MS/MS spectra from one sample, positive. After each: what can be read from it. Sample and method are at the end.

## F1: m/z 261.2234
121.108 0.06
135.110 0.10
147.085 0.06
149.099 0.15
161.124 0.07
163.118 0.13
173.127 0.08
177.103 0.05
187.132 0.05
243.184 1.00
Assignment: Ion formula probably C18H29O+. Another ion of the same compound would help confirm this. Some main peaks are unassigned, so the spectrum may be mixed. RT 1309 s.

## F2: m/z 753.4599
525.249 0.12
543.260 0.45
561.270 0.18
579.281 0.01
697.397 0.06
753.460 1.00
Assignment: Neutral losses: C4H8 to 697.397. Candidate ion formulas, none certain: C39H65N2O12+ (score 0.29, explains 94%); C42H66NaO10+ (score 0.10, explains 94%). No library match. RT 1276 s.

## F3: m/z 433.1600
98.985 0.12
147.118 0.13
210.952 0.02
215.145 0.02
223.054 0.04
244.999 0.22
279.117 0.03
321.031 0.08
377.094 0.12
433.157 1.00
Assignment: Small ions: 147.118 C11H15+. No formula scored well. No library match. RT 1239 s.

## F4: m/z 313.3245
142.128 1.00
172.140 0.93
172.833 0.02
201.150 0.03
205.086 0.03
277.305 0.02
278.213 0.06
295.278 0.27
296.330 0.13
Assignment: Composition C19H41N2O+; not identified further. A better scan would help confirm this. Some main peaks are unassigned, so the spectrum may be mixed. RT 1064 s.

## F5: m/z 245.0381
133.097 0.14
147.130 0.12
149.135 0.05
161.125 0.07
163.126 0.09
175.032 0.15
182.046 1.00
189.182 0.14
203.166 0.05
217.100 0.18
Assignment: Ion formula probably C13H10O3P+. Another ion of the same compound would help confirm this. Some main peaks are unassigned, so the spectrum may be mixed. RT 1087 s.

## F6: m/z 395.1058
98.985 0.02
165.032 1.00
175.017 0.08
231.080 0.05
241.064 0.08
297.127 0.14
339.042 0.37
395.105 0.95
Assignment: Neutral losses: C4H8 to 339.042, H3PO4 to 297.127. Candidate ion formulas, none certain: C15H25O8P2+ (score 0.24, explains 100%). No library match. RT 1234 s.

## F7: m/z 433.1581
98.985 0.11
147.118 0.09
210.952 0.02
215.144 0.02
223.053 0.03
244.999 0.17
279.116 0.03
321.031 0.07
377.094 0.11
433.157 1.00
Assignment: Neutral losses: C4H8 to 377.094. Small ions: 147.118 C11H15+. Candidate ion formulas, none certain: C24H27NaO4P+ (score 0.11, explains 92%). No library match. RT 999 s.

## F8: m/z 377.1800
263.152 0.02
264.064 0.03
319.161 0.23
320.146 1.00 C21H19FNO+ (loss of CH3N3)
321.130 0.40 C19H16FN3O+•
Assignment: Ion formula probably C22H22FN4O+. Estimated probability 0.66. RT 1086 s.
Ranked candidates for C22H21FN4O [M+H]+: Pruvanserin, N#Cc1c[nH]c2c(C(=O)N3CCN(CCc4ccc(F)cc4)CC3)cccc12 (0.21); other (0.79)

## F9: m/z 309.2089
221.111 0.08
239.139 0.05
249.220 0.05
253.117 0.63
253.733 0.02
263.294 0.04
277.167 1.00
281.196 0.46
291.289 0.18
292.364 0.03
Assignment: Composition C18H29O4+; not identified further. A better scan would help confirm this. Some main peaks are unassigned, so the spectrum may be mixed. RT 1248 s.

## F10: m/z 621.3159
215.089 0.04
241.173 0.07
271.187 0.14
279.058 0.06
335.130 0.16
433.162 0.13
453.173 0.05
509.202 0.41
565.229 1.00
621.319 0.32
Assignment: Composition C33H51O7P2+; not identified further. A better scan would help confirm this. Some main peaks are unassigned, so the spectrum may be mixed. RT 1178 s.

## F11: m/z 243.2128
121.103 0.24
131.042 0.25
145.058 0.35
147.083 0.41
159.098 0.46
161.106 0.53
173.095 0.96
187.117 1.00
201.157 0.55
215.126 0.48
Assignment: Ion formula probably C18H27+. Another ion of the same compound would help confirm this. Some main peaks are unassigned, so the spectrum may be mixed. RT 1317 s.

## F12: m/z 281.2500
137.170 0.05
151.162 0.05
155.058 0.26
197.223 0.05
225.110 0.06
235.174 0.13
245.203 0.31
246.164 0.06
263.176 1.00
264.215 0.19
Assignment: Composition C18H33O2+; not identified further. A better scan would help confirm this. Some main peaks are unassigned, so the spectrum may be mixed. RT 997 s.

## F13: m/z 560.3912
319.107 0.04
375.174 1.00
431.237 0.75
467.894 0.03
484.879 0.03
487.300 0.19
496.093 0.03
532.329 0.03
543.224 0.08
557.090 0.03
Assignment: Candidate ion formulas, none certain: C33H55NO4P+ (score 0.27, explains 55%). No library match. RT 1118 s.

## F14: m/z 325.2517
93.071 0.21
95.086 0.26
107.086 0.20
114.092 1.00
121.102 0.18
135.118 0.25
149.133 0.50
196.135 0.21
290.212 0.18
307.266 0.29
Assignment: Small ions: 149.133 C11H17+, 135.118 C10H15+, 121.102 C9H13+, 114.092 C6H12NO+, 107.086 C8H11+, 95.086 C7H11+, 93.071 C7H9+. Candidate ion formulas, none certain: C18H33N2O3+ (score 0.44, explains 82%). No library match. RT 1065 s.

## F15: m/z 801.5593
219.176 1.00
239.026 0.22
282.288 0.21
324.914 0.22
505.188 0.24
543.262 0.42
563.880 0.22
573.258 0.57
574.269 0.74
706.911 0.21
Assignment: Tentatively Irganox 3114, CC(C)(C)c1cc(Cn2c(=O)n(Cc3cc(C(C)(C)C)c(O)c(C(C)(C)C)c3)c(=O)n(Cc3cc(C(C)(C)C)c(O)c(C(C)(C)C)c3)c2=O)cc(C(C)(C)C)c1O (C48H69N3O6, [M+NH4]+). RT 1283 s.

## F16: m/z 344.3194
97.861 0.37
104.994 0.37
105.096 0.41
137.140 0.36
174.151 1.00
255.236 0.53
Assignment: Likely formula C20H41NO3 ([M+H]+, ion C20H42NO3+). RT 976 s.

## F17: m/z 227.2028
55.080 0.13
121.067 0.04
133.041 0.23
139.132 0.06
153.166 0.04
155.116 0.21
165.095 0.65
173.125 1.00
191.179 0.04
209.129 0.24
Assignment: Composition C14H27O2+; not identified further. A better scan would help confirm this. Some main peaks are unassigned, so the spectrum may be mixed. RT 1011 s.

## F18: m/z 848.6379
99.081 0.07 C6H11O+
115.076 0.17 C6H11O2+
117.092 1.00 C6H13O2+
157.123 0.04
175.134 0.32 C9H19O3+
233.176 0.06 C12H25O4+
Assignment: Likely CC(O)COC(C)COC(C)COC(C)COC(C)COC(C)COC(C)COC(C)COC(C)COC(C)COC(C)COC(C)COC(C)COC(C)CO (C42H86O15, [M+NH4]+). Estimated probability 0.77. RT 973 s.
Ranked candidates for C42H86O15 [M+NH4]+: CC(O)COC(C)COC(C)COC(C)COC(C)COC(C)COC(C)COC(C)COC(C)COC(C)COC(C)COC(C)COC(C)COC(C)CO (0.77); other (0.23)

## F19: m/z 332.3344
119.087 0.75 C9H11+
212.239 0.19 C14H30N+
214.255 0.03 C14H32N+
332.334 1.00 C23H42N+ precursor
Assignment: Likely dodecyl-[(4-ethylphenyl)methyl]-dimethylazanium, CCCCCCCCCCCC[N+](C)(C)Cc1ccc(CC)cc1 or a close isomer (C23H42N, [M]+). Estimated probability 0.72. RT 1243 s.
Ranked candidates for C23H42N [M]+: dodecyl-[(4-ethylphenyl)methyl]-dimethylazanium, CCCCCCCCCCCC[N+](C)(C)Cc1ccc(CC)cc1 (0.72); other (0.28)

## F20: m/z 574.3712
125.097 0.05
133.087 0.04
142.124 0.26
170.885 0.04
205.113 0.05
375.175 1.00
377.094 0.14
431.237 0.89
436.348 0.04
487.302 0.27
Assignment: Small ions: 142.124 C8H16NO+, 125.097 C8H13O+. Candidate ion formulas, none certain: C33H53NO5P+ (score 0.17, explains 69%). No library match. RT 1214 s.

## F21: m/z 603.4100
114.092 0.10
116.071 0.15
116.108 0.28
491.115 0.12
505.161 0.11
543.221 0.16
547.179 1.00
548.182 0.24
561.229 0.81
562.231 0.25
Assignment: Small ions: 116.108 C6H14NO+, 116.071 C5H10NO2+, 114.092 C6H12NO+. No formula scored well. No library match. RT 1135 s.

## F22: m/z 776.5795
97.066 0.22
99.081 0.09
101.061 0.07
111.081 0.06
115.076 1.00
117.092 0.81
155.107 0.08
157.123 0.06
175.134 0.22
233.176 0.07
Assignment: Small ions: 117.092 C6H13O2+, 115.076 C6H11O2+, 111.081 C7H11O+, 99.081 C6H11O+, 97.066 C6H9O+. No formula scored well. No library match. RT 1053 s.

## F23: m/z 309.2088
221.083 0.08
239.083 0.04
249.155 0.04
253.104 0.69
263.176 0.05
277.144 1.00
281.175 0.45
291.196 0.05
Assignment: Composition C18H29O4+; not identified further. A better scan would help confirm this. Some main peaks are unassigned, so the spectrum may be mixed. RT 1186 s.

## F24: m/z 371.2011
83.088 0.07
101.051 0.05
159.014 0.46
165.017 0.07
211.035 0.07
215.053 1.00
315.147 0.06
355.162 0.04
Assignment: Ion formula probably C19H32O5P+. Another ion of the same compound would help confirm this. Some main peaks are unassigned, so the spectrum may be mixed. RT 1085 s.

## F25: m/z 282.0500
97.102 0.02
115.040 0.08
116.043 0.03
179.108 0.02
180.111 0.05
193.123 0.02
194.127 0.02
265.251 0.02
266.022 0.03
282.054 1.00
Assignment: Small ions: 115.040 C5H7O3+. No formula scored well. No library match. RT 1187 s.

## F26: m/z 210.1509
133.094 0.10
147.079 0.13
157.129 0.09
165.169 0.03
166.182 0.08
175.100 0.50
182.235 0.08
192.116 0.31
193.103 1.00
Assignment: Ion formula probably C12H20NO2+. Some main peaks are unassigned, so the spectrum may be mixed. RT 1059 s.

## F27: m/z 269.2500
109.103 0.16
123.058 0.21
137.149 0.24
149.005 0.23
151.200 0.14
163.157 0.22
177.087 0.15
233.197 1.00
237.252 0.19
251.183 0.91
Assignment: Small ions: 109.103 C8H13+. No formula scored well. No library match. RT 1225 s.

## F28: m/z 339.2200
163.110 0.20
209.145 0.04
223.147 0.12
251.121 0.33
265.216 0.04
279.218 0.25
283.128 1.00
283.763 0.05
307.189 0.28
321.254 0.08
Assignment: Composition C19H31O5+; not identified further. A better scan would help confirm this. Some main peaks are unassigned, so the spectrum may be mixed. RT 983 s.

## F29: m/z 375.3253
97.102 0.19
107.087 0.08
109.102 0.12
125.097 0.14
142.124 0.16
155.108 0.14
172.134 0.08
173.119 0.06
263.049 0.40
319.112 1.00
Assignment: Small ions: 173.119 C9H17O3+, 172.134 C9H18NO2+, 155.108 C9H15O2+, 142.124 C8H16NO+, 125.097 C8H13O+, 109.102 C8H13+, 107.087 C8H11+, 97.102 C7H13+. No formula scored well. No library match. RT 1339 s.

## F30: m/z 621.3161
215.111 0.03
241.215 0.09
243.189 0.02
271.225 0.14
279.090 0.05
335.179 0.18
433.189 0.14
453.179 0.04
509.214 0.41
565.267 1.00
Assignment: Composition C33H51O7P2+; not identified further. A better scan would help confirm this. RT 1246 s.

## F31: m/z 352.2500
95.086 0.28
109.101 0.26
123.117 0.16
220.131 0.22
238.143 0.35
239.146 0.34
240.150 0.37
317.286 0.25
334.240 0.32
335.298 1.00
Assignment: Neutral losses: H2O to 334.240. Small ions: 123.117 C9H15+, 109.101 C8H13+, 95.086 C7H11+. No formula scored well. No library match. RT 1288 s.

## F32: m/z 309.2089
115.040 0.16 C5H7O3+
175.113 0.26 C12H15O+
179.108 0.16 C11H15O2+
193.124 0.65 C12H17O2+
221.119 0.49 C13H17O3+ (loss of C5H12O)
249.187 0.58 C16H25O2+ (loss of C2H4O2)
253.145 0.30 C14H21O4+ (loss of C4H8)
277.182 1.00 C17H25O3+ (loss of CH4O)
281.213 0.21 C17H29O3+ (loss of CO)
309.207 0.86 C18H29O4+ precursor
Assignment: Likely formula C18H28O4 ([M+H]+, ion C18H29O4+). Estimated probability 0.74. RT 1248 s.

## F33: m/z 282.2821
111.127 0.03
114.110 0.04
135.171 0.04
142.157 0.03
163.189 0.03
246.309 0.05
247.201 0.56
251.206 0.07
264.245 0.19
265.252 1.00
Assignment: Composition C18H36NO+; not identified further. A better scan would help confirm this. RT 980 s.

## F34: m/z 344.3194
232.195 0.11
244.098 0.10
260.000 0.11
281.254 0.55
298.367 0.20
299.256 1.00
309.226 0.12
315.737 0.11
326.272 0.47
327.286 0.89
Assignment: Ion formula probably C20H42NO3+. Some main peaks are unassigned, so the spectrum may be mixed. RT 977 s.

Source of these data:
Source: Mus musculus
Mass spectrometer: LTQ Orbitrap Velos
Preparation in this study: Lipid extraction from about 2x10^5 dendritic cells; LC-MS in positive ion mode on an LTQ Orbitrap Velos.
Treatment: West Nile virus wild type (WNV-NY)
Material: dendritic cells
Method: lipidomics, positive mode, LTQ Orbitrap Velos
Time: 8 h
Dataset: Mouse dendritic cell lipidome response to wild-type West Nile virus (WNV-NY)
Accession: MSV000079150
